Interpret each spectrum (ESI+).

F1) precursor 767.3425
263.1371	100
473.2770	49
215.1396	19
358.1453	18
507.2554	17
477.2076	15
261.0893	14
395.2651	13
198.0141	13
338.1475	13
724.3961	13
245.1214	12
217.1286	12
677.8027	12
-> Assigned ions: 263.1371 C14H19N2O3+, 217.1286 C8H17N4O3+, 215.1396 C10H19N2O3+, 198.0141 C6H4N3O5+. Ion formula probably C38H51N6O9S+. Observed at 4.6 min.

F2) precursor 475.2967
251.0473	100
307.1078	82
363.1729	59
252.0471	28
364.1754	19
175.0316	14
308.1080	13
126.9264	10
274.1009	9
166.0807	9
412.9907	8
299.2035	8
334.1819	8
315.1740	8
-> Ion formula probably C28H44O4P+. A better scan would help confirm this. Observed at 8.4 min.

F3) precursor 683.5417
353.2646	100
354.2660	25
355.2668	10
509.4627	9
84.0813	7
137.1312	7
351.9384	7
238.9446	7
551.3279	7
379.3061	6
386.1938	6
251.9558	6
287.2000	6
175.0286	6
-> Ion formula C38H76NaO8+; adduct and structure open. A better scan would help confirm this. Observed at 8.4 min.

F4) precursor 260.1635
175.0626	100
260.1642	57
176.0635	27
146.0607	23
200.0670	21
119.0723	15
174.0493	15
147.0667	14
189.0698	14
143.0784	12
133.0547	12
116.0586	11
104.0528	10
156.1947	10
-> [M+H]+ of C16H21NO2, probably 2-heptyl-3-hydroxy-4(1H)-Quinolone, CCCCCCCc1nc2ccccc2c(O)c1O. Observed at 8.5 min.
Structure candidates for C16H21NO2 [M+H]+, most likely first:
  2-heptyl-3-hydroxy-4(1H)-Quinolone, CCCCCCCc1nc2ccccc2c(O)c1O: 72%
  other: 28%

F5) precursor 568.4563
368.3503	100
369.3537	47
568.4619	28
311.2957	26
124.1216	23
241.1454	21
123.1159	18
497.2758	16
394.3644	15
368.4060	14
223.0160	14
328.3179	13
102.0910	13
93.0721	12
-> Fragments: 394.3644 C25H48NO2+, 368.3503 C23H46NO2+, 328.3179 C20H42NO2+, 311.2957 C20H39O2+, 123.1159 C9H15+, 102.0910 C5H12NO+. Ion formula probably C33H62NO6+. Observed at 8.5 min.

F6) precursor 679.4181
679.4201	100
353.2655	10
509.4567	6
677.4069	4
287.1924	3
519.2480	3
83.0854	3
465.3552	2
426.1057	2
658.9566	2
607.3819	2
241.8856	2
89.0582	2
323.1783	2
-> Ion formula probably C39H60NaO8+. This ion alone may not settle the call. Observed at 8.5 min.

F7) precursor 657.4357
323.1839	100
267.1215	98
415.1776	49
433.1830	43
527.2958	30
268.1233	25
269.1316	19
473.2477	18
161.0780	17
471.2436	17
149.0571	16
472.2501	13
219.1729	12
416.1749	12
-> Fragments: 527.2958 C31H43O7+, 433.1830 C23H29O8+, 323.1839 C18H27O5+, 269.1316 C21H17+, 267.1215 C14H19O5+, 219.1729 C15H23O+. Ion formula probably C39H61O8+. Observed at 8.5 min.
Structure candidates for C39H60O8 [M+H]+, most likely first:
  CC(C)(C)c1cc(CCC(=O)OCC(CO)(CO)COC(=O)CCc2cc(C(C)(C)C)c(O)c(C(C)(C)C)c2)cc(C(C)(C)C)c1O: 20%
  CC(C)(C)c1cc(CCC(=O)OCC(C)(COC(=O)CCc2cc(C(C)(C)C)c(O)c(C(C)(C)C)c2)C(O)O)cc(C(C)(C)C)c1O: 12%
  CC(C)(C)c1cc(CCC(=O)OCOCCCOCOC(=O)CCc2cc(C(C)(C)C)c(O)c(C(C)(C)C)c2)cc(C(C)(C)C)c1O: 3%
  other: 65%

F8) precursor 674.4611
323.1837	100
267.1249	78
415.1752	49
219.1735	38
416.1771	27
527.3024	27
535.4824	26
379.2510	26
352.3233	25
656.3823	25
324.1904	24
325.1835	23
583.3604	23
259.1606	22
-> Ion formula probably C39H64NO8+. This ion alone may not settle the call. Observed at 8.5 min.

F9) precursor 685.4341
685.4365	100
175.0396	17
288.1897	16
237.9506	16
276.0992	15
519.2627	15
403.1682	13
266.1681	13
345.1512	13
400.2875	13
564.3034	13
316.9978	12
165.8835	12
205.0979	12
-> Ion formula probably C42H63NaO4P+. This ion alone may not settle the call. Observed at 8.6 min.

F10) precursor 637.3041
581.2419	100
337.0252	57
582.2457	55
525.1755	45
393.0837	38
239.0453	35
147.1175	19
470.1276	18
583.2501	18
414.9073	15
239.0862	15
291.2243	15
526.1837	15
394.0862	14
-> Losses from the precursor: C4H8 to 581.2419. Fragment formulas: 581.2419 C19H38N6NaO13+, 525.1755 C15H30N6NaO13+, 291.2243 C13H28N6Na+, 147.1175 C11H15+. Ion formula probably C23H46N6NaO13+. Observed at 8.7 min.
Structure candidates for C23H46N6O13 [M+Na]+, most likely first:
  Neomycin, NCC1OC(OC2C(CO)OC(OC3C(O)C(N)CC(N)C3OC3OC(CN)C(O)C(O)C3N)C2O)C(N)C(O)C1O: 21%
  other: 79%

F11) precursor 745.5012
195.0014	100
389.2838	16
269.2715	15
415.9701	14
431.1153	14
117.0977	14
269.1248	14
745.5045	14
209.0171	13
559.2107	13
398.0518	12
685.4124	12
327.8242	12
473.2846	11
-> Fragments: 389.2838 C28H37O+, 195.0014 C3H9NaO6P+. Ion formula probably C38H75NaO10P+. Observed at 8.8 min.

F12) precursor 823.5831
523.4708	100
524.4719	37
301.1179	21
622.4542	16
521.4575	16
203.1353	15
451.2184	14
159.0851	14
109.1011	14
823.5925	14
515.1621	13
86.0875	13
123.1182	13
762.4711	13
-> Low-mass fragments fit 109.1011 C8H13+. Observed at 9.0 min.

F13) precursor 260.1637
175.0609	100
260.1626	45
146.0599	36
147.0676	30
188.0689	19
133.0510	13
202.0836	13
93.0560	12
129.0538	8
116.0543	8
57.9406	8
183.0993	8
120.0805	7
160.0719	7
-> Fragments: 188.0689 C11H10NO2+, 146.0599 C9H8NO+, 120.0805 C8H10N+. Likely 2-heptyl-3-hydroxy-4(1H)-Quinolone, CCCCCCCc1nc2ccccc2c(O)c1O or a close isomer (C16H21NO2, [M+H]+). Likely class: Quinolines and derivatives. Observed at 9.2 min.
Structure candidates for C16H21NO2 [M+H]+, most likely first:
  2-heptyl-3-hydroxy-4(1H)-Quinolone, CCCCCCCc1nc2ccccc2c(O)c1O: 43%
  other: 57%

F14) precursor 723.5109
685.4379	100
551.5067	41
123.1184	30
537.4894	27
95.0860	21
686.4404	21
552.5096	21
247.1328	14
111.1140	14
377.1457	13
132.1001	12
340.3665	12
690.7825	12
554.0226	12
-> Low-mass fragments fit 95.0860 C7H11+. Observed at 9.3 min.

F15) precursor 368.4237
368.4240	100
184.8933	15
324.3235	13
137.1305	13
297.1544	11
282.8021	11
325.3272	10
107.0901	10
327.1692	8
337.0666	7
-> Ion formula probably C25H54N+. A better scan would help confirm this. Observed at 9.3 min.

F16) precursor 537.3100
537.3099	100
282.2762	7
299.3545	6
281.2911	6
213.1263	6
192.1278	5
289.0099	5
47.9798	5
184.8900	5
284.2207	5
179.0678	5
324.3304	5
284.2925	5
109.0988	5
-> Ion formula probably C31H47NaO4P+. This ion alone may not settle the call. Observed at 9.5 min.

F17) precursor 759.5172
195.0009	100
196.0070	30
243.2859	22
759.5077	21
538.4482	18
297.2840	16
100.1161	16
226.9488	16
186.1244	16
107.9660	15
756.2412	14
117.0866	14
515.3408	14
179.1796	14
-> Peaks explained: 195.0009 C3H9NaO6P+, 179.1796 C13H23+. Ion formula probably C39H77NaO10P+. Observed at 9.6 min.

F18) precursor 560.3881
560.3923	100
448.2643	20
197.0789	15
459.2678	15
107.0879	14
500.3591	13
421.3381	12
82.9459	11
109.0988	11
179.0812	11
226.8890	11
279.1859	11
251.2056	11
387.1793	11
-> Ion formula probably C31H55NNaO6+. A better scan would help confirm this. Observed at 9.6 min.

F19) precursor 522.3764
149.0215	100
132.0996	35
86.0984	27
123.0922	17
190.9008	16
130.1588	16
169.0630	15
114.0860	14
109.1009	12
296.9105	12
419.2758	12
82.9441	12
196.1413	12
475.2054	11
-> Ion formula probably C30H52NO6+. A better scan would help confirm this. Observed at 9.8 min.

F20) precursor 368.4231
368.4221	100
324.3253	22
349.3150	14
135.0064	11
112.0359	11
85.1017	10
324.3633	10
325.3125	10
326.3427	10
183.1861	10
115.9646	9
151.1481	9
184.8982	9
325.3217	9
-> Ion formula probably C25H54N+. A better scan would help confirm this. Observed at 9.9 min.

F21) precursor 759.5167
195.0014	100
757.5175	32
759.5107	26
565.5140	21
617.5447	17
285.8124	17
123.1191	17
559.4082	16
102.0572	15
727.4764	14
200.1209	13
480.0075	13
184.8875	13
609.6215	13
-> Ion formula probably C39H77NaO10P+. A better scan would help confirm this. Observed at 10.0 min.

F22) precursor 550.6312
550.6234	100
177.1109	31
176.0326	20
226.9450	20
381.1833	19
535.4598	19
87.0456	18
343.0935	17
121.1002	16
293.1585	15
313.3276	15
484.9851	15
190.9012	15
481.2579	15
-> Ion formula probably C38H80N+. A better scan would help confirm this. Much of the strong signal is not assigned to this ion. Observed at 10.1 min.

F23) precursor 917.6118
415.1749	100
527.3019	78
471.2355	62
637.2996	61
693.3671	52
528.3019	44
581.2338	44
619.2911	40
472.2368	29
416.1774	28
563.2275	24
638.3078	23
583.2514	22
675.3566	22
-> [M+H]+ of C56H84O10; best candidate, uncertain: CC(C)(C)c1cc(CCC(=O)OCC(CO)(COC(=O)CCc2cc(C(C)(C)C)c(O)c(C(C)(C)C)c2)COC(=O)CCc2cc(C(C)(C)C)c(O)c(C(C)(C)C)c2)cc(C(C)(C)C)c1O. A better scan would help confirm this. Observed at 10.1 min.
Structure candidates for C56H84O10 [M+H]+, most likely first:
  CC(C)(C)c1cc(CCC(=O)OCC(CO)(COC(=O)CCc2cc(C(C)(C)C)c(O)c(C(C)(C)C)c2)COC(=O)CCc2cc(C(C)(C)C)c(O)c(C(C)(C)C)c2)cc(C(C)(C)C)c1O: 68%
  other: 32%

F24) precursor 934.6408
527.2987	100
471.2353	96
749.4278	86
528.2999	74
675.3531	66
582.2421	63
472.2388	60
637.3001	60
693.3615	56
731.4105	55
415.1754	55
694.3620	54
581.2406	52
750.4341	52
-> Ion formula probably C56H88NO10+. This ion alone may not settle the call. Observed at 10.1 min.

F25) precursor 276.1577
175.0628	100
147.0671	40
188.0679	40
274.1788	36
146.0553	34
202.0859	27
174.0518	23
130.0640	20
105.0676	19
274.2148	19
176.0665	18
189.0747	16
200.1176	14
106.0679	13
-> Assigned ions: 202.0859 C12H12NO2+, 130.0640 C9H8N+. C16H22NO3+; most likely C16H21NO3 as [M+H]+. No structure assigned. Observed at 10.3 min.

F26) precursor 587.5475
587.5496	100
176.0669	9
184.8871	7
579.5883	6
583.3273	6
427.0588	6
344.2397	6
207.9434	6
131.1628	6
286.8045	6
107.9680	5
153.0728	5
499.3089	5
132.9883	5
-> Ion formula probably C36H72N2NaO2+. This ion alone may not settle the call. Observed at 10.4 min.

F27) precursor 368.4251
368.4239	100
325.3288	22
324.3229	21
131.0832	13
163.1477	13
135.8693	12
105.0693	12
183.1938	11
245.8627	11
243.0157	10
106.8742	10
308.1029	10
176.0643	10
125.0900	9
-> Ion formula probably C25H54N+. Observed at 10.4 min.

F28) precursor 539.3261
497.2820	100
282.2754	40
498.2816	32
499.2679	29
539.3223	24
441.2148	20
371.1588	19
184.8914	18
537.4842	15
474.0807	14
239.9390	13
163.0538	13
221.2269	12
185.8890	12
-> Ion formula C31H49NaO4P+; adduct and structure open. This ion alone may not settle the call. Observed at 10.4 min.

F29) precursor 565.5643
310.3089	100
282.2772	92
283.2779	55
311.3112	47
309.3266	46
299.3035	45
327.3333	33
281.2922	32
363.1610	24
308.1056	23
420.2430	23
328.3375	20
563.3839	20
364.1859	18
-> Ion formula C36H73N2O2+; adduct and structure open. A better scan would help confirm this. Much of the strong signal is not assigned to this ion. Observed at 10.4 min.

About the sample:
Organism: Stenotrophomonas maltophilia
Acquired on: maXis
Preparation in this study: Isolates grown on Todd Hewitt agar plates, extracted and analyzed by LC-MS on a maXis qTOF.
Medium: Todd Hewitt agar
Material: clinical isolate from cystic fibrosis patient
Data set: CF Strains Todd Hewitt Agar
